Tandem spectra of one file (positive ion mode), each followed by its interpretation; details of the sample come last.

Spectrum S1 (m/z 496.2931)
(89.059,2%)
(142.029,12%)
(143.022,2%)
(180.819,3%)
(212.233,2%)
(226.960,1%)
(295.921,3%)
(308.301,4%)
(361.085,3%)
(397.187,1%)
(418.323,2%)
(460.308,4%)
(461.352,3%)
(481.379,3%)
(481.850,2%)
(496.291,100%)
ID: Ion formula probably C28H44NNaO3P+. Another ion of the same compound would help confirm this. Observed at 3.0 min.

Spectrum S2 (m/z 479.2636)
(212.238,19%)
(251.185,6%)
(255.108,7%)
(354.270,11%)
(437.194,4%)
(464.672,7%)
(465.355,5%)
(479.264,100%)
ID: Ion formula probably C28H41NaO3P+. Another ion of the same compound would help confirm this. Observed at 3.0 min.

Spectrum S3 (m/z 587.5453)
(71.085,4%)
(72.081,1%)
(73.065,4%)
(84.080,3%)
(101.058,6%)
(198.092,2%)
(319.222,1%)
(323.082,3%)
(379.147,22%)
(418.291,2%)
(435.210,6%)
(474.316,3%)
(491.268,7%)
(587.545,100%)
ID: Ion formula C36H72N2NaO2+; adduct and structure open. Another ion of the same compound would help confirm this. Observed at 3.1 min.

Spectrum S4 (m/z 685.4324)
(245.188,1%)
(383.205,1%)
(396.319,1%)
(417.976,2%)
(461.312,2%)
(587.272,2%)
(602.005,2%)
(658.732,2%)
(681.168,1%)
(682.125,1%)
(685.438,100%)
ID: Ion formula probably C42H63NaO4P+. Another ion of the same compound would help confirm this. Observed at 3.1 min.

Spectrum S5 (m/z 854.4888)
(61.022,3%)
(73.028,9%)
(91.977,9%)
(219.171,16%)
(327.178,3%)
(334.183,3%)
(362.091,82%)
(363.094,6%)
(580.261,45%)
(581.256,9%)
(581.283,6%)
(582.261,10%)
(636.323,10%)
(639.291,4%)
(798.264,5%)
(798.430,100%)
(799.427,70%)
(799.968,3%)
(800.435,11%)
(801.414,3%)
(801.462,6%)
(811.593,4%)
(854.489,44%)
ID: Mass differences fit C4H8 to 798.430. Low-mass fragments fit 73.028 C3H5O2+. No confident formula. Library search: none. Observed at 3.1 min.

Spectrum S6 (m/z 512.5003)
(55.052,3%)
(57.070,32%) C4H9+
(58.063,6%) C3H8N+
(70.066,20%) C4H8N+
(71.086,19%) C5H11+
(83.085,7%) C6H11+
(85.103,12%) C6H13+
(86.058,10%)
(88.075,48%) C4H10NO+
(95.083,12%)
(98.099,8%)
(98.920,4%)
(102.093,34%)
(103.092,5%)
(105.096,5%)
(106.084,9%)
(125.092,4%)
(143.057,5%)
(143.085,4%)
(171.070,7%)
(213.234,4%)
(228.227,15%)
(256.262,100%) C16H34NO+
(257.265,42%)
(274.273,19%) C16H36NO2+
(283.261,96%) C18H35O2+
(284.263,17%)
(285.267,4%)
(311.288,4%)
(312.292,7%)
(512.502,4%) precursor
ID: Ion formula probably C32H66NO3+. This scan alone may not settle the call. Observed at 3.1 min.

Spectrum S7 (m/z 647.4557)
(57.069,2%) C4H9+ (*C(C)(C)C)
(122.095,1%)
(347.172,1%)
(417.308,1%)
(441.290,1%)
(592.407,1%)
(647.459,100%) precursor
ID: [M+H]+ of C42H63O3P, probably Irgafos 168, CC(C)(C)c1ccc(OP(Oc2ccc(C(C)(C)C)cc2C(C)(C)C)Oc2ccc(C(C)(C)C)cc2C(C)(C)C)c(C(C)(C)C)c1. Observed at 3.2 min.
Structure candidates for C42H63O3P [M+H]+, most likely first: Irgafos 168, CC(C)(C)c1ccc(OP(Oc2ccc(C(C)(C)C)cc2C(C)(C)C)Oc2ccc(C(C)(C)C)cc2C(C)(C)C)c(C(C)(C)C)c1 82%; not listed 18%

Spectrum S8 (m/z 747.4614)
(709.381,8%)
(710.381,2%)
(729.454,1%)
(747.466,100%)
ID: Ion formula C40H68NaO11+; adduct and structure open. This scan alone may not settle the call. Observed at 3.2 min.

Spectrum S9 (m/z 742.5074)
(58.037,8%)
(125.096,6%) C8H13O+
(131.080,3%)
(171.101,6%) C9H15O3+
(205.175,2%)
(207.147,6%)
(208.145,2%)
(272.972,2%)
(311.285,5%)
(319.244,3%)
(332.226,2%)
(349.236,2%) C21H33O4+
(390.258,4%)
(417.972,2%)
(425.292,2%) C24H41O6+
(449.281,3%)
(449.852,3%)
(450.303,6%) C22H44NO8+
(461.318,7%)
(462.313,7%)
(488.338,3%)
(594.249,5%)
(603.429,3%)
(639.419,2%) C39H59O7+ loss of CH13NO4
(657.433,9%) C39H61O8+ loss of CH11NO3
(658.440,9%)
(659.423,3%)
(675.370,6%)
(675.452,15%)
(675.718,3%)
(676.452,8%)
(677.661,2%)
(679.481,3%) C39H67O9+ loss of CH5NO2
(695.464,2%) C39H67O10+ loss of CH5NO
(726.412,2%)
(742.506,100%) precursor
ID: Ion formula probably C40H72NO11+. Observed at 3.2 min.

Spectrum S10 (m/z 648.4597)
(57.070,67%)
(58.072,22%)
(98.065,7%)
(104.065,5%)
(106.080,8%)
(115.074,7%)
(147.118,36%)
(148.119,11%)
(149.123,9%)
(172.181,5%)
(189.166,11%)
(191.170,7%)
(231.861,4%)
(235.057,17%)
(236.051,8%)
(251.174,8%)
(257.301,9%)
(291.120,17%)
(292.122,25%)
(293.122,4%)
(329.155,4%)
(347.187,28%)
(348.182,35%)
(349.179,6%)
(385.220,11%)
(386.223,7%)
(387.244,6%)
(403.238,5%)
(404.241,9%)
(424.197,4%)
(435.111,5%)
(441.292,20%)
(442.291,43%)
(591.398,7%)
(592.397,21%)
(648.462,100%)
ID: Ion formula probably C42H64O3P+. The selected precursor is its M+1 isotope peak. Observed at 3.3 min.

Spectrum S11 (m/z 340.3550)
(55.053,8%) C4H7+
(57.070,100%) C4H9+
(58.024,9%)
(58.063,4%)
(58.073,10%)
(67.053,4%)
(71.051,18%)
(71.084,39%) C5H11+
(72.044,11%) C3H6NO+
(79.056,6%)
(81.070,5%) C6H9+
(88.074,33%) C4H10NO+
(89.078,25%)
(100.037,23%)
(100.074,7%)
(102.094,15%)
(116.105,12%) C6H14NO+
(130.121,11%) C7H16NO+
(131.068,4%)
(145.135,7%)
(148.108,7%)
(159.104,6%)
(175.077,3%)
(184.108,12%)
(200.204,6%)
(202.761,4%)
(284.297,25%)
(285.295,16%)
(286.300,8%)
(340.352,15%) precursor
ID: Ion C22H46NO+, likely [M+H]+ of C22H45NO; structure open. Observed at 3.3 min.
Structure candidates for C22H45NO [M+H]+, most likely first: N-octadecylbutanamide, CCCCCCCCCCCCCCCCCCNC(=O)CCC 14%; N-butyloctadecanamide, CCCCCCCCCCCCCCCCCC(=O)NCCCC 11%; Docosanamide, CCCCCCCCCCCCCCCCCCCCCC(N)=O 5%; not listed 70%

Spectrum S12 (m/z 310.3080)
(55.052,25%)
(57.069,52%) C4H9+
(67.052,12%)
(68.057,29%)
(69.069,100%) C5H9+
(71.046,20%)
(71.085,73%) C5H11+
(81.070,19%) C6H9+
(83.084,85%) C6H11+
(84.092,16%)
(85.099,19%) C6H13+
(86.058,14%) C4H8NO+
(90.976,12%)
(95.085,44%) C7H11+
(97.100,58%) C7H13+
(99.076,13%)
(101.079,15%)
(109.100,34%) C8H13+
(111.120,10%)
(114.089,56%)
(121.099,44%) C9H13+ loss of C11H27NO
(123.123,12%)
(125.095,14%) C8H13O+ loss of C12H27N
(128.104,15%)
(135.000,11%)
(135.114,25%)
(139.117,11%)
(142.131,11%)
(149.128,22%)
(212.200,18%) C13H26NO+ loss of C7H14
(219.204,19%)
(238.227,11%)
(249.971,10%)
(282.306,20%)
(296.294,39%) C19H38NO+ loss of CH2
(310.311,27%) precursor
ID: Ion formula probably C20H40NO+. Observed at 3.3 min.

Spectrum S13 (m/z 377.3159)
(57.071,29%) C4H9+
(67.056,9%) C5H7+
(69.069,100%) C5H9+
(70.073,15%)
(81.070,5%) C6H9+
(83.086,17%) C6H11+
(84.087,7%)
(93.069,5%) C7H9+
(95.083,7%)
(107.083,5%)
(109.104,5%)
(123.115,6%)
(125.132,9%) C9H17+
(131.085,4%)
(143.087,4%)
(155.082,3%)
(157.103,5%)
(183.116,9%) C14H15+ loss of C14H26
(201.158,4%)
(223.142,4%)
(226.175,6%)
(251.174,10%)
(252.187,15%)
(253.192,12%) C19H25+ loss of C9H16
(269.212,3%)
(293.224,5%) C22H29+ loss of C6H12
(335.266,3%)
(377.318,18%) precursor
ID: Ion C28H41+, likely [M+H-2H2O]+ of C28H44O2; structure open. Observed at 3.4 min.
Structure candidates for C28H44O2 [M+H-2H2O]+, most likely first: 5,6-Epoxyergosterol, CC(C)C(C)C=CC(C)C1CCC2C3=CC4OC45CC(O)CCC5(C)C3CCC21C 20%; CC(C)C(C)C=CC(C)C1CCC2C3=CCC4(O)CC(O)CCC4(C)C3=CCC21C (in silico) 4%; CC(C)C(C)C=CC(C)C1CCC2C3=CC(O)C4=CC(O)CCC4(C)C3CCC21C (in silico) 4%; not listed 72%

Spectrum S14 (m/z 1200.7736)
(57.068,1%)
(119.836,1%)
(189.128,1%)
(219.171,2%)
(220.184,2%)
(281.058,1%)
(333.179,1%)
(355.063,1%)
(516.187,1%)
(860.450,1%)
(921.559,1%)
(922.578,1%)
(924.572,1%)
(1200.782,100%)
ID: [M+Na]+ of C73H108O12; best candidate, uncertain: Antioxidant 1010, CC(C)(C)c1cc(CCC(=O)OCC(COC(=O)CCc2cc(C(C)(C)C)c(O)c(C(C)(C)C)c2)(COC(=O)CCc2cc(C(C)(C)C)c(O)c(C(C)(C)C)c2)COC(=O)CCc2cc(C(C)(C)C)c(O)c(C(C)(C)C)c2)cc(C(C)(C)C)c1O. The selected precursor is its M+1 isotope peak. Observed at 3.4 min.

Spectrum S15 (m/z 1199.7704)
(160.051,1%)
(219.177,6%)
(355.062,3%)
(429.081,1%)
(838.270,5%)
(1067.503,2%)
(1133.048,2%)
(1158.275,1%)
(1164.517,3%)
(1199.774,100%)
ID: Ion formula probably C73H108NaO12+. This scan alone may not settle the call. Observed at 3.4 min.

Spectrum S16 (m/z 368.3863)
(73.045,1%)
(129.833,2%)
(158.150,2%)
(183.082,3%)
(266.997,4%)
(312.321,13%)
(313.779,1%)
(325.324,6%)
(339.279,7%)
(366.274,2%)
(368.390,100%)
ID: Ion formula C24H50NO+; adduct and structure open. This scan alone may not settle the call. Observed at 3.4 min.

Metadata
Sample origin: Antarctic bacteria
Acquired on: Agilent QTOF
Preparation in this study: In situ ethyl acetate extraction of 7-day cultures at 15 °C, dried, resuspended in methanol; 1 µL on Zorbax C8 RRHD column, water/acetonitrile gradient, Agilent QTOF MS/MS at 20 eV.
Medium: IMA
Treatment: untreated control
Title: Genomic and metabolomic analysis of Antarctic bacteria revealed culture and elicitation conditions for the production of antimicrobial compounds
